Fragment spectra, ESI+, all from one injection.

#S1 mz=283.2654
# strong, > 15 %
97.0684	97.1013 [C7H13+]	101.0569	103.0519	103.0741 [C5H11O2+]	105.0699 [C8H9+]	107.0830	109.1018 [C8H13+]	111.1182	115.0747 [C6H11O2+]	117.0881	124.1255	125.0945 [C8H13O+]	125.1309 [C9H17+]	129.0902 [C7H13O2+]	129.1233	131.1046 [C7H15O2+]	135.1181	139.1086	149.0964	150.1397	151.1450	163.1468	167.1442	173.1530 [C10H21O2+]	191.1786	199.2073	201.1859 [C12H25O2+]	205.1905	206.8644	215.1993 [C13H27O2+]	243.2235	247.2392 [C18H31+]	263.2418	265.2533 [C18H33O+]	268.0896
ID: Best ion formula, uncertain: C18H35O2+. Estimated probability 0.87. Elutes at 1.1 min.

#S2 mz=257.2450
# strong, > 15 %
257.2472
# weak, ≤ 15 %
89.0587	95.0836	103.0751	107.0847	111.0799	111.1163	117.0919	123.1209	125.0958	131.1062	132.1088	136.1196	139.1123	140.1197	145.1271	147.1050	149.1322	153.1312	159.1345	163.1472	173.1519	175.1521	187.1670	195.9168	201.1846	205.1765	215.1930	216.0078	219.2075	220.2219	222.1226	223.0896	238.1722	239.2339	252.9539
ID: Best ion formula, uncertain: C16H33O2+. Elutes at 1.7 min.

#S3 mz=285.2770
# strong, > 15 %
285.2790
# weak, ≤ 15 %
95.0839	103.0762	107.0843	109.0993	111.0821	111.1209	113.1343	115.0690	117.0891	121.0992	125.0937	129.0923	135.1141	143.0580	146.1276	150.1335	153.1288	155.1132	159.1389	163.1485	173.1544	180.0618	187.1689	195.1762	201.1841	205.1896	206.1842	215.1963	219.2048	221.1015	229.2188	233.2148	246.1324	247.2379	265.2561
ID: Best ion formula, uncertain: C18H37O2+. Elutes at 1.9 min.

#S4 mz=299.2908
# strong, > 15 %
257.2470 [C16H33O2+]	258.2517	275.2581
# weak, ≤ 15 %
125.0967 [C8H13O+]	239.2371 [C16H31O+]	259.2529	276.2608
ID: Best ion formula, uncertain: C19H39O2+. Estimated probability 0.75. Elutes at 1.9 min.
Chance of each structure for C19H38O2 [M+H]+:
- Isopropyl palmitate, CCCCCCCCCCCCCCCC(=O)OC(C)C (0.19)
- Methyl stearate, CCCCCCCCCCCCCCCCCC(=O)OC (0.04)
- something else (0.77)

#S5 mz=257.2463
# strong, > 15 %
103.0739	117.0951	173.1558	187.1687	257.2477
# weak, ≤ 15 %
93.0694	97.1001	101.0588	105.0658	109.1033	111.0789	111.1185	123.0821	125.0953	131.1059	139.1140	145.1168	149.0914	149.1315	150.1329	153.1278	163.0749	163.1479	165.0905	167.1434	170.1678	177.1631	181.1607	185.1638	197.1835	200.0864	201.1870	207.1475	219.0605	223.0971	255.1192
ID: Best ion formula, uncertain: C16H33O2+. Elutes at 2.4 min.

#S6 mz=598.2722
# strong, > 15 %
145.0625 [C10H9O+]	173.0572 [C11H9O2+]	190.0611	205.0873	235.0983	265.1069 [C14H17O5+]	266.1078	401.1573	402.1672
# weak, ≤ 15 %
124.0524	129.0712	149.0914	155.0588	167.0699 [C9H11O3+]	170.0770	181.0900	191.0709 [C11H11O3+]	192.0717	217.0864 [C13H13O3+]	218.0873	225.1434	228.1935 [C13H26NO2+]	231.0828 [C10H15O6+]	262.1009	264.0800	269.0898	274.0963	276.0748	300.0722 [C12H14NO8+]	330.1084	348.0374 [C8H14NO14+]	371.2144	383.1502 [C15H27O11+]	384.1656	419.1685 [C22H27O8+]	475.2296
ID: Best ion formula, uncertain: C25H44NO15+. Estimated probability 0.60. Elutes at 3.0 min.

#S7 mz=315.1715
# strong, > 15 %
107.0495 [C7H7O+]	108.0538	133.0653 [C9H9O+]	149.0587
# weak, ≤ 15 %
91.0511	103.0550 [C8H7+]	105.0347 [C7H5O+]	109.0710	115.0519 [C9H7+]	121.0652 [C8H9O+]	125.1001	134.0675	135.1055	146.0723	150.0681	151.0432	171.1182	175.1197	177.0929	183.1402	191.1064	192.1047	195.1062	197.1331 [C15H17+]	204.1509	237.0940	240.0999	253.1151	260.0031	273.0589	277.1762	279.1407	280.1328	285.1096	313.1708	313.2704
ID: Best ion formula, uncertain: C16H28O4P+. The call may need more than this one scan. Estimated probability 0.50. Elutes at 3.2 min.

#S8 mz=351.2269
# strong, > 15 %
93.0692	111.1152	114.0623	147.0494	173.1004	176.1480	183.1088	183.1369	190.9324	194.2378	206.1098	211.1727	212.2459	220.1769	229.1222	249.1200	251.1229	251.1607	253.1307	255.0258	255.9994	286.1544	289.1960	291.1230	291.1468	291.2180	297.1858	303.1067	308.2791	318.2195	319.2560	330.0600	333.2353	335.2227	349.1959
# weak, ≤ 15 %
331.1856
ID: Best ion formula, uncertain: C22H32NaO2+. This ion alone may not settle the call. Elutes at 3.8 min.

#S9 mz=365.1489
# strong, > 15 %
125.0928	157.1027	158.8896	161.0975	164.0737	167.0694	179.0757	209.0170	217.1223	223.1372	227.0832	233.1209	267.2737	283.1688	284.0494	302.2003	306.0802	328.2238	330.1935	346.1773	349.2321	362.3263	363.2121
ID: Best ion formula, uncertain: C19H22N2NaO4+. This ion alone may not settle the call. Elutes at 4.4 min.

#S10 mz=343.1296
# strong, > 15 %
107.0147 [C3H7O2S+]	133.0692 [C6H13OS+]	151.1105 [C10H15O+]	153.0198 [C4H9O4S+]	163.0752 [C10H11O2+]	205.1205 [C11H18NaO2+]	239.0702	240.2324	241.2362	270.0561	285.0778 [C11H18NaO5S+]	297.0798	299.0935 [C12H20NaO5S+]	327.0813	328.0966
# weak, ≤ 15 %
105.0315	109.0979	111.0440 [C6H7O2+]	135.0438 [C8H7O2+]	137.0628 [C5H13O2S+]	141.0247 [C3H6N2NaO3+]	164.0793	165.1042 [C6H17N2OS+]	189.0716	193.1227	242.0692	266.0507	282.0743 [C11H17NNaO4S+]	283.0665	307.1937	309.0790	310.0577	311.0886	312.0677	324.0196	338.0396
ID: Best ion formula, uncertain: C13H24N2NaO5S+. The call may need more than this one scan. Estimated probability 0.61. Elutes at 4.7 min.

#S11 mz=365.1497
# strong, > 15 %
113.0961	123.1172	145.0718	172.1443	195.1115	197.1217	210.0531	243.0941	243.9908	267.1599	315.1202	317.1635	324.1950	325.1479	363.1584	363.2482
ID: Best ion formula, uncertain: C19H22N2NaO4+. This ion alone may not settle the call. Elutes at 5.5 min.

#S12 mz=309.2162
# strong, > 15 %
193.1225 [C12H17O2+]	293.2097
# weak, ≤ 15 %
105.0718	123.0445 [C7H7O2+]	130.0828	135.1193	136.9349	141.0980	151.1179	153.1262 [C10H17O+]	173.1356	194.1246	195.1255	223.1102	237.1178	245.9639	247.2002	250.2133 [C16H28NO+]	251.0159	267.1200	273.1787	275.1973	291.1929	305.1351	307.1876	307.2329
ID: Best ion formula, uncertain: C17H29N2O3+. A better scan would help confirm this. Estimated probability 0.77. Elutes at 5.8 min.

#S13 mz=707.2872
# strong, > 15 %
365.1353	366.1389	704.5148
# weak, ≤ 15 %
95.0901	133.0842	138.1402	140.0442	150.0881	252.0405	253.1591 [C18H21O+]	265.1607 [C12H25O6+]	271.1904 [C15H27O4+]	288.8984	309.2816	322.9932	329.2476 [C22H33O2+]	363.2272	385.2061 [C16H33O10+]	485.1882	548.4266	645.4338	674.3908	688.5109	699.0123	705.4694	705.5176
ID: Best ion formula, uncertain: C40H44NaO10+. This ion alone may not settle the call. Estimated probability 0.51. Elutes at 6.0 min.

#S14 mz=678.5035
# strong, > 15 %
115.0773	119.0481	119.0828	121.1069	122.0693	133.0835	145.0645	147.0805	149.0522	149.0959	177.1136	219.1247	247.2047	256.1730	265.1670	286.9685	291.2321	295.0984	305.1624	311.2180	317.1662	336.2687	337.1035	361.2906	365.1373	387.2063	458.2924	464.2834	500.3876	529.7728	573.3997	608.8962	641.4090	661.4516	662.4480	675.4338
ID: Best ion formula, uncertain: C36H73NO8P+. A better scan would help confirm this. Elutes at 6.4 min.

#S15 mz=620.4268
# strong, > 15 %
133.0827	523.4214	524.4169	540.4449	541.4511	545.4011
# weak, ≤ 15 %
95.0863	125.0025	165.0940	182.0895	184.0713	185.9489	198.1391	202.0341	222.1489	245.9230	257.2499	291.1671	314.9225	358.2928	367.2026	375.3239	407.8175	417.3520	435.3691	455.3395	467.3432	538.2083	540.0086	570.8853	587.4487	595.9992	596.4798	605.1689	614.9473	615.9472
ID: Best ion formula, uncertain: C32H63NO8P+. Elutes at 7.7 min.

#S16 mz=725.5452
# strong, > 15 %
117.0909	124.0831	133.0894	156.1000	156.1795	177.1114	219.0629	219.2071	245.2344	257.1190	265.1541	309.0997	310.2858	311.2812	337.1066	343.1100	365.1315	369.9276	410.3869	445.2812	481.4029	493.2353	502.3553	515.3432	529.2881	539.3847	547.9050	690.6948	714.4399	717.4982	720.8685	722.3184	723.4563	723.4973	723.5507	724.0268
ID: Best ion formula, uncertain: C38H77O12+. A better scan would help confirm this. Elutes at 8.1 min.

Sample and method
Organism: Homo sapiens
Acquired on: maXis
Material: skin swab
Study: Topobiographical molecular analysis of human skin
